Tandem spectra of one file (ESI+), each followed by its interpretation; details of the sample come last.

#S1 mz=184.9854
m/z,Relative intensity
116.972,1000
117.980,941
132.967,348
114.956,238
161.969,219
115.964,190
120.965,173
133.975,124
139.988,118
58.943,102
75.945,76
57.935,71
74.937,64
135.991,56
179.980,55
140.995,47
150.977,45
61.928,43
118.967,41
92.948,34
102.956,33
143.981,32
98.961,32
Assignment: Reads as inorganic or metal-containing ion. It comes off at 454 s.

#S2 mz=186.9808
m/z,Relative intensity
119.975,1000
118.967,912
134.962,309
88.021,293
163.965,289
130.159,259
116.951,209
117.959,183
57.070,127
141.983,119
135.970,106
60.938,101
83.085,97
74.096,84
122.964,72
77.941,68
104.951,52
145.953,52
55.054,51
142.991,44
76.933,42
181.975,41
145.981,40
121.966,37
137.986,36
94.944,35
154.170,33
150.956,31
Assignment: Reads as inorganic or metal-containing ion. It comes off at 458 s.

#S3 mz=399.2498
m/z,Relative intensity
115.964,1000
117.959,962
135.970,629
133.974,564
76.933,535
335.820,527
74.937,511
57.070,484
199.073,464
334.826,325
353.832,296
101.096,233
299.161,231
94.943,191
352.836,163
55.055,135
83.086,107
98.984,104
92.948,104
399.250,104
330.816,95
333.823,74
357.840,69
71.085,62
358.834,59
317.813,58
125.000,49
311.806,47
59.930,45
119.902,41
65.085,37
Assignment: Composition C18H40O7P+; not identified further. Some main peaks are unassigned, so the spectrum may be mixed. It comes off at 458 s.

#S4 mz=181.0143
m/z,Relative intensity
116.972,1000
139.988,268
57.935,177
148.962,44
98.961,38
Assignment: Reads as inorganic or metal-containing ion. It comes off at 459 s.

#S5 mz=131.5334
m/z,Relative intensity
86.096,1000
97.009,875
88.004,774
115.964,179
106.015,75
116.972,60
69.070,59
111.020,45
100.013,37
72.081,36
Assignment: No confident formula. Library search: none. It comes off at 461 s.

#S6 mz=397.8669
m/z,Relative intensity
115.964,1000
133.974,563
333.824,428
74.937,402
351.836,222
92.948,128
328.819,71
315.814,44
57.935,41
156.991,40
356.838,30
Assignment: Reads as inorganic or metal-containing ion. It comes off at 462 s.

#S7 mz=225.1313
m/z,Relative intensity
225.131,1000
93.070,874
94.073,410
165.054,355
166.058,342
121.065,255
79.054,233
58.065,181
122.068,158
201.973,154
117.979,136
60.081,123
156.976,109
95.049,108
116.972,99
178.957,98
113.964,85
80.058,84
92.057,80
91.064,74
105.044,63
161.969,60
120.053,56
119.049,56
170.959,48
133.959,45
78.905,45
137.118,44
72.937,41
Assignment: Neutral losses: C3H9N to 166.058. Fragments with one fitting formula: 121.065 C8H9O+, 95.049 C6H7O+, 93.070 C7H9+, 79.054 C6H7+, 60.081 C3H10N+, 58.065 C3H8N+. No confident formula. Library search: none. It comes off at 465 s.

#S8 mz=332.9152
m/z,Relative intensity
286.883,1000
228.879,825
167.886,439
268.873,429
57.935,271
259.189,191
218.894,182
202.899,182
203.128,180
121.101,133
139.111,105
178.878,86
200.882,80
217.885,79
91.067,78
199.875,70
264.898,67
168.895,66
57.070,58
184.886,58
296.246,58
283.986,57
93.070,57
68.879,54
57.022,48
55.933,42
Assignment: Reads as inorganic or metal-containing ion. It comes off at 468 s.

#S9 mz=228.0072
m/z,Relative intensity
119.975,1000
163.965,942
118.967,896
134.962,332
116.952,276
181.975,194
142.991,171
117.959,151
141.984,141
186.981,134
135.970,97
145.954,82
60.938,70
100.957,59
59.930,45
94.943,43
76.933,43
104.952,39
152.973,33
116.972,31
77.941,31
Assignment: Reads as inorganic or metal-containing ion. It comes off at 469 s.

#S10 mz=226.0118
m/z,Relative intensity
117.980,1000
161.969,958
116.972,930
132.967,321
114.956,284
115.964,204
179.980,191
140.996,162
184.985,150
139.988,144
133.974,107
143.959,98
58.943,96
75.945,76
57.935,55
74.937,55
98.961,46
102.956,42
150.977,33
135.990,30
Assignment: Reads as inorganic or metal-containing ion. It comes off at 472 s.

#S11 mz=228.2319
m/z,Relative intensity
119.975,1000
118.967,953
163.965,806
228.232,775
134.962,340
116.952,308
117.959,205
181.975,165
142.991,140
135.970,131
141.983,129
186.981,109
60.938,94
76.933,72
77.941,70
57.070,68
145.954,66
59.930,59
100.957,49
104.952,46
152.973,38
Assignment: Reads as inorganic or metal-containing ion. It comes off at 472 s.

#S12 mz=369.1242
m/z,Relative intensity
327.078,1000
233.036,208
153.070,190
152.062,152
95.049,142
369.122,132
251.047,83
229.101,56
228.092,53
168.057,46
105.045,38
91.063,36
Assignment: Tentatively diphenyl (4-propan-2-ylphenyl) phosphate, CC(C)c1ccc(OP(=O)(Oc2ccccc2)Oc2ccccc2)cc1 or a related isomer (C21H21O4P, [M+H]+). Class: Organic phosphoric acids and derivatives. It comes off at 473 s.
Annotated peaks: 95.049 C6H7O+; 152.062 C12H8+•; 153.070 C12H9+; 229.101 C18H13+; 233.036 C12H10O3P+; 251.047 C12H12O4P+; 327.078 C18H16O4P+ loss of C3H6; 369.122 C21H22O4P+ (precursor)
Candidates for C21H21O4P [M+H]+, with the chance of each: 2-Isopropylphenyl diphenyl phosphate, CC(C)c1ccccc1OP(=O)(Oc1ccccc1)Oc1ccccc1 30%; diphenyl (4-propan-2-ylphenyl) phosphate, CC(C)c1ccc(OP(=O)(Oc2ccccc2)Oc2ccccc2)cc1 19%; diphenyl (3-propan-2-ylphenyl) phosphate, CC(C)c1cccc(OP(=O)(Oc2ccccc2)Oc2ccccc2)c1 3%; something else 48%

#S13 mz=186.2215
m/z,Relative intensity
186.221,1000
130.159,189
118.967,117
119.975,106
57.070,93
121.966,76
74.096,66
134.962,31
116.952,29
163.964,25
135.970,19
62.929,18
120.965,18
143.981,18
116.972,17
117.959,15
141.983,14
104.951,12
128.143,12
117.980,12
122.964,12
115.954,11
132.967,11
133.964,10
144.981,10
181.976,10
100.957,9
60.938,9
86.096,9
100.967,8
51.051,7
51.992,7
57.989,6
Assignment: Composition C12H28N+; not identified further. It comes off at 473 s.

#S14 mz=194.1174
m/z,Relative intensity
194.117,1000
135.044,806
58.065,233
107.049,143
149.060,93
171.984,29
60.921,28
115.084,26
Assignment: Tentatively (4-carboxyphenyl)methyl-trimethylazanium, C[N+](C)(C)Cc1ccc(C(=O)O)cc1 (C11H16NO2, [M]+). It comes off at 477 s.
Annotated peaks: 58.065 C3H8N+; 107.049 C7H7O+ loss of C4H9NO; 135.044 C8H7O2+ loss of C3H9N; 149.060 C9H9O2+ loss of C2H7N; 194.117 C11H16NO2+ (precursor)
Candidates for C11H16NO2 [M]+, with the chance of each: (4-carboxyphenyl)methyl-trimethylazanium, C[N+](C)(C)Cc1ccc(C(=O)O)cc1 57%; (3-carboxyphenyl)methyl-trimethylazanium, C[N+](C)(C)Cc1cccc(C(=O)O)c1 6%; something else 37%

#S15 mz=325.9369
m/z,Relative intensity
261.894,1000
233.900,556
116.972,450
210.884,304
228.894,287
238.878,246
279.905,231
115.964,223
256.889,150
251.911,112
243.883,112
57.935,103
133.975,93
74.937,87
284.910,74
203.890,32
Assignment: Reads as inorganic or metal-containing ion. It comes off at 478 s.

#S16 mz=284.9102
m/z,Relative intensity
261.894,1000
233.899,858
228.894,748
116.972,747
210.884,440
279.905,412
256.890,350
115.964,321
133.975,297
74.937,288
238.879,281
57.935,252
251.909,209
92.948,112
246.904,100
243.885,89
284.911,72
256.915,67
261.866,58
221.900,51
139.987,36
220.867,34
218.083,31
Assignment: Reads as inorganic or metal-containing ion. It comes off at 486 s.

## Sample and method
Mass spectrometer: Q Exactive
Run type: blank
Data set: BAAT knockout mouse metabolome
Accession: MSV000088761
